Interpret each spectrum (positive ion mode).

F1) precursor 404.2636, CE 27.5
strong (>30%): 135.117 [C10H15+] 113.060 [C6H9O2+] 109.065 [C7H9O+] 107.086 [C8H11+] 95.049 [C6H7O+] 93.070 [C7H9+] 91.055 [C7H7+] 83.050 [C5H7O+] 81.070 [C6H9+] 79.055 [C6H7+] 75.045 [C3H7O2+] 69.071 [C5H9+] 67.055 [C5H7+]
medium (5-30%): 119.086 [C9H11+] 105.070 [C8H9+] 95.086 [C7H11+] 71.050 [C4H7O+] 55.055 [C4H7+]
Result: Ion C20H38NO7+, likely [M+NH4]+ of C20H34O7; structure open.

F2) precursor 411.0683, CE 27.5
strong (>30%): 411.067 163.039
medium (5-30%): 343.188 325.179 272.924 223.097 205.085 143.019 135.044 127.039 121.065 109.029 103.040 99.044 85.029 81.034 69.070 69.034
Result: By mass alone: 121.065 C8H9O+, 109.029 C6H5O2+, 103.040 C4H7O3+, 99.044 C5H7O2+, 85.029 C4H5O2+, 81.034 C5H5O+, 69.070 C5H9+, 69.034 C4H5O+. No confident formula. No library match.

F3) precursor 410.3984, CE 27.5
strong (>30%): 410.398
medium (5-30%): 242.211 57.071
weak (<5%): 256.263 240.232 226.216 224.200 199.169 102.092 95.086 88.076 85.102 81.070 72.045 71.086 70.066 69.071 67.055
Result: By mass alone: 102.092 C5H12NO+, 95.086 C7H11+, 88.076 C4H10NO+, 85.102 C6H13+, 81.070 C6H9+, 72.045 C3H6NO+, 71.086 C5H11+, 70.066 C4H8N+, 69.071 C5H9+, 67.055 C5H7+. No confident formula. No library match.

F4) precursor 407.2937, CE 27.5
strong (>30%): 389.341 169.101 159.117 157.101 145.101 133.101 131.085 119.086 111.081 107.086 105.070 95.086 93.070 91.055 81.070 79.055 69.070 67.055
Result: By mass alone: 169.101 C13H13+, 159.117 C12H15+, 157.101 C12H13+, 145.101 C11H13+, 133.101 C10H13+, 131.085 C10H11+, 119.086 C9H11+, 111.081 C7H11O+, 107.086 C8H11+, 105.070 C8H9+, 95.086 C7H11+, 93.070 C7H9+, 91.055 C7H7+, 81.070 C6H9+, 79.055 C6H7+, 69.070 C5H9+, 67.055 C5H7+. No confident formula. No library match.

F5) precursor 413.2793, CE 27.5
strong (>30%): 413.279 [C25H37N2O3+ precursor] 215.081 [C12H11N2O2+] 188.070 [C11H10NO2+] 146.060 [C9H8NO+] 130.065 [C9H8N+] 118.065 [C8H8N+]
medium (5-30%): 284.221 [C16H30NO3+] 254.157 238.216 [C15H28NO+] 226.216 [C14H28NO+] 170.060 [C11H8NO+] 169.076 [C11H9N2+] 168.080 [C12H10N+] 158.096 [C11H12N+] 144.081 [C10H10N+] 132.081 [C9H10N+] 95.086 [C7H11+] 57.071 [C4H9+]
Result: Ion C25H37N2O3+, likely [M+H]+ of C25H36N2O3; structure open.
Candidates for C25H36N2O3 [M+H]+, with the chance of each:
CCCCCCCCCCCC(=O)C=CNC(Cc1c[nH]c2ccccc12)C(=O)O (in silico): 0.19
something else: 0.81

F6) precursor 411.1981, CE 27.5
strong (>30%): 411.198 [C19H32NaO8+ precursor]
weak (<5%): 393.141 347.134 343.190 325.180 252.062 [C10H13NaO6+•] 231.136 [C13H20NaO2+] 203.052 [C6H12NaO6+] 135.081 [C9H11O+] 107.086 [C8H11+] 85.029 [C4H5O2+] 69.071 [C5H9+]
Result: Ion formula probably C19H32NaO8+.
Candidates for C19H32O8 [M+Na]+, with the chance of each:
Rehmaionoside C, CC(=O)C=CC1(O)C(C)(C)CCCC1(C)OC1OC(CO)C(O)C(O)C1O: 0.14
CC(=O)CCC1=C(C)C(OC2OC(CO)C(O)C(O)C2O)C(O)CC1(C)C: 0.07
Icariside B8, CC(=O)CCC1=C(C)C(O)C(OC2OC(CO)C(O)C(O)C2O)CC1(C)C: 0.06
CC1=C(C=CC(C)O)C(C)(C)CC(OC2OC(CO)C(O)C(O)C2O)C1O: 0.06
something else: 0.67

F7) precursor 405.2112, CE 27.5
strong (>30%): 201.039 [C8H9O6+] 155.143 [C10H19O+] 95.086 [C7H11+] 85.102 [C6H13+] 81.070 [C6H9+] 71.086 [C5H11+] 57.071 [C4H9+]
medium (5-30%): 337.164 [C18H25O6+] 183.029 [C8H7O5+] 155.034 [C7H7O4+] 139.039 [C7H7O3+] 137.132 [C10H17+] 111.044 [C6H7O2+] 111.008 [C5H3O3+] 83.050 [C5H7O+] 70.025 69.071 [C5H9+] 67.055 [C5H7+]
Result: Ion formula probably C19H33O9+.

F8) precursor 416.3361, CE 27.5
strong (>30%): 291.964 202.893 160.980 146.901 135.082 119.085 [C9H11+] 109.065 [C7H9O+] 105.070 [C8H9+] 93.070 [C7H9+] 81.070 [C6H9+] 79.055 [C6H7+] 75.045 [C3H7O2+] 63.066
Result: Ion formula probably C23H46NO5+.

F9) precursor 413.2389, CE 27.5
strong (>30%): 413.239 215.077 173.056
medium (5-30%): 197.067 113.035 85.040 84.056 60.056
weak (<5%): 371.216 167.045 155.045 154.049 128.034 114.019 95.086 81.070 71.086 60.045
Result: By mass alone: 173.056 C6H9N2O4+, 155.045 C6H7N2O3+, 128.034 C5H6NO3+, 114.019 C4H4NO3+, 113.035 C4H5N2O2+, 95.086 C7H11+, 85.040 C3H5N2O+, 81.070 C6H9+, 71.086 C5H11+. No confident formula. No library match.

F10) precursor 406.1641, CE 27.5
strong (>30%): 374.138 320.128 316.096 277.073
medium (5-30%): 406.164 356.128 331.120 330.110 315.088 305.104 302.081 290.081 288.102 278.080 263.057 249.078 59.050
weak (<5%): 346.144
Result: Losses from the precursor: CH4O to 374.138. Formula candidates: C16H28N3O7S+, score 0.28. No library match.

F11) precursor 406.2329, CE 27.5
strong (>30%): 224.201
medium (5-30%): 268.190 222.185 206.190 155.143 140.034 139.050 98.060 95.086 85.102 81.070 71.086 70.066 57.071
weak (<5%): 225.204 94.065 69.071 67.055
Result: By mass alone: 140.034 C6H6NO3+, 139.050 C6H7N2O2+, 98.060 C5H8NO+, 95.086 C7H11+, 85.102 C6H13+, 81.070 C6H9+, 71.086 C5H11+, 70.066 C4H8N+. Formula candidates: C21H32N3O5+, score 0.44. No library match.

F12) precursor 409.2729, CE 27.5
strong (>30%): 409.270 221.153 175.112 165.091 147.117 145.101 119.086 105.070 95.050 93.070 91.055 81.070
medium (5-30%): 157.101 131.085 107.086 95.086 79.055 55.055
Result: By mass alone: 157.101 C12H13+, 147.117 C11H15+, 145.101 C11H13+, 131.085 C10H11+, 119.086 C9H11+, 107.086 C8H11+, 105.070 C8H9+, 95.086 C7H11+, 95.050 C6H7O+, 93.070 C7H9+, 91.055 C7H7+, 81.070 C6H9+, 79.055 C6H7+. No confident formula. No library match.

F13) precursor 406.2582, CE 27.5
strong (>30%): 406.258 [C23H36NO5+ precursor] 276.232 [C18H30NO+] 85.029 [C4H5O2+]
weak (<5%): 258.221 [C18H28N+] 164.107 [C10H14NO+] 162.091 [C10H12NO+] 148.076 [C9H10NO+] 134.060 [C8H8NO+] 132.081 [C9H10N+] 122.097 [C8H12N+] 107.073 57.034 [C3H5O+]
Result: Ion C23H36NO5+, likely [M+H]+ of C23H35NO5; structure open.

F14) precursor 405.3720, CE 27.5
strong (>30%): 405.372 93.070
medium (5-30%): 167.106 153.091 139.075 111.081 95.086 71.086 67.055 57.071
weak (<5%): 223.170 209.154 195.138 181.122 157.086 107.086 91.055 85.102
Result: Formula candidates: C27H49O2+, score 0.89. If C27H49O2+: main product ions: 223.170 C14H23O2+, 209.154 C13H21O2+, 195.138 C12H19O2+, 181.122 C11H17O2+, 167.106 C10H15O2+, 153.091 C9H13O2+, 139.075 C8H11O2+, 111.081 C7H11O+, 107.086 C8H11+, 95.086 C7H11+, 93.070 C7H9+, 91.055 C7H7+, 85.102 C6H13+, 71.086 C5H11+, 67.055 C5H7+, 57.071 C4H9+. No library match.

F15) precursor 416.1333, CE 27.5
strong (>30%): 416.134 [C21H22NO8+ precursor] 254.081 [C15H12NO3+]
medium (5-30%): 105.034 [C7H5O+]
weak (<5%): 123.044 [C7H7O2+]
Result: Ion C21H22NO8+, likely [M+H]+ of C21H21NO8; structure open.

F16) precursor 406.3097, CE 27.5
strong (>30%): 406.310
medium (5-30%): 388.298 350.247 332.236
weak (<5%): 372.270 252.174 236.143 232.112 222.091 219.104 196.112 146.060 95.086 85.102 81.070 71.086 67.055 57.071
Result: Losses from the precursor: C4H8 to 350.247. By mass alone: 95.086 C7H11+, 85.102 C6H13+, 81.070 C6H9+, 71.086 C5H11+, 67.055 C5H7+. No confident formula. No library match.

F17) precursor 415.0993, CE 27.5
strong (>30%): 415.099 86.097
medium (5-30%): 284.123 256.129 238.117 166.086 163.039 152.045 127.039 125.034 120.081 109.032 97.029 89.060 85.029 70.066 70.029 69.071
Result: By mass alone: 152.045 C6H6N3O2+, 127.039 C6H7O3+, 125.034 C5H5N2O2+, 120.081 C8H10N+, 97.029 C5H5O2+, 89.060 C4H9O2+, 86.097 C5H12N+, 85.029 C4H5O2+, 70.066 C4H8N+, 70.029 C3H4NO+, 69.071 C5H9+. No confident formula. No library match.

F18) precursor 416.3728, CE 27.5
strong (>30%): 201.185 [C12H25O2+] 183.174 [C12H23O+]
medium (5-30%): 209.190 [C14H25O+] 199.169 [C12H23O2+] 155.143 [C10H19O+] 151.075 [C9H11O2+] 95.086 [C7H11+] 85.102 [C6H13+] 81.070 [C6H9+] 71.086 [C5H11+] 67.055 [C5H7+] 57.071 [C4H9+]
weak (<5%): 83.086 [C6H11+] 70.064 69.070 [C5H9+]
Result: Tentatively Dilauroyl peroxide, CCCCCCCCCCCC(=O)OOC(=O)CCCCCCCCCCC or a related isomer (C24H46O4, [M+NH4]+).
Candidates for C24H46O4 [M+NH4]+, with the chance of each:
Dilauroyl peroxide, CCCCCCCCCCCC(=O)OOC(=O)CCCCCCCCCCC: 0.67
12-dodecanoyloxydodecanoic acid, CCCCCCCCCCCC(=O)OCCCCCCCCCCCC(=O)O: 0.07
2-dodecanoyloxydodecanoic acid, CCCCCCCCCCCC(=O)OC(CCCCCCCCCC)C(=O)O: 0.05
something else: 0.21

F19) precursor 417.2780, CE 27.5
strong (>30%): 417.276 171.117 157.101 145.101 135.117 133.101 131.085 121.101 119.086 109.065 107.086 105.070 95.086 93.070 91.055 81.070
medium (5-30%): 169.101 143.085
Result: Formula candidates: C29H37O2+, score 0.71; C21H41N2O4S+, score 0.28. If C29H37O2+: main product ions: 171.117 C13H15+, 169.101 C13H13+, 157.101 C12H13+, 145.101 C11H13+, 143.085 C11H11+, 135.117 C10H15+, 133.101 C10H13+, 131.085 C10H11+, 121.101 C9H13+, 119.086 C9H11+, 109.065 C7H9O+, 107.086 C8H11+, 105.070 C8H9+, 95.086 C7H11+, 93.070 C7H9+, 91.055 C7H7+, 81.070 C6H9+. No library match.

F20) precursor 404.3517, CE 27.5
strong (>30%): 404.352 [C26H46NO2+ precursor]
medium (5-30%): 360.325 [C24H42NO+] 248.201 [C16H26NO+]
weak (<5%): 361.329 260.201 [C17H26NO+] 206.190 [C14H24N+] 148.076 [C9H10NO+] 135.068 106.065 [C7H8N+]
Result: Ion formula probably C26H46NO2+.

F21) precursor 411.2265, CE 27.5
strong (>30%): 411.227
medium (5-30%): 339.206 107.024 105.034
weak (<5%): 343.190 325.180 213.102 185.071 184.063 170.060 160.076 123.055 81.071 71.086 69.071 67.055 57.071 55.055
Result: By mass alone: 123.055 C6H7N2O+, 81.071 C6H9+, 71.086 C5H11+, 69.071 C5H9+, 67.055 C5H7+, 57.071 C4H9+, 55.055 C4H7+. Formula candidates: C24H31N2O4+, score 0.27. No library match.

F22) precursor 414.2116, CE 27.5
strong (>30%): 354.191 [C18H28NO6+] 182.045 [C8H8NO4+]
medium (5-30%): 355.194 200.055 [C8H10NO5+] 154.050 [C7H8NO3+] 136.039 [C7H6NO2+] 108.045 [C6H6NO+] 95.086 [C7H11+] 85.102 [C6H13+] 81.070 [C6H9+] 71.086 [C5H11+] 70.029 [C3H4NO+] 57.071 [C4H9+]
weak (<5%): 336.180 [C18H26NO5+]
Result: Ion formula probably C20H32NO8+.

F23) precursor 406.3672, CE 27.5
strong (>30%): 406.368 [C26H48NO2+ precursor] 252.232 [C16H30NO+] 224.201 [C14H26NO+]
medium (5-30%): 234.222 [C16H28N+] 206.190 [C14H24N+] 98.060 [C5H8NO+] 95.086 [C7H11+] 81.071 [C6H9+] 71.086 [C5H11+] 70.029 [C3H4NO+] 67.055 [C5H7+] 57.071 [C4H9+] 55.055 [C4H7+]
weak (<5%): 253.235 85.102 [C6H13+] 82.066 [C5H8N+]
Result: Ion formula probably C26H48NO2+.

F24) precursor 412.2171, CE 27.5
strong (>30%): 215.127 [C11H19O4+]
medium (5-30%): 299.055 197.117 [C11H17O3+] 127.112 [C8H15O+] 127.075 [C7H11O2+] 95.049 [C6H7O+] 71.050 [C4H7O+]
weak (<5%): 155.106 [C9H15O2+] 109.101 [C8H13+]
Result: Ion formula probably C17H34NO10+.

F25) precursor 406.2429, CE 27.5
strong (>30%): 259.111 191.143 [C13H19O+] 175.148 [C13H19+] 173.132 [C13H17+] 133.101 [C10H13+] 119.086 [C9H11+]
medium (5-30%): 174.094 162.022 156.084 131.085 [C10H11+] 116.017 107.086 [C8H11+] 105.070 [C8H9+] 84.045 81.070 [C6H9+] 76.022 69.071 [C5H9+] 69.034 [C4H5O+]
Result: The ion is C19H36NO8+. Class: Prenol lipids.

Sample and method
Species named by the depositors: Houttuynia cordata
Acquired on: Q Exactive
Project: Reference metabolome of Houttuynia cordata, several tissues, redundant spectra removed
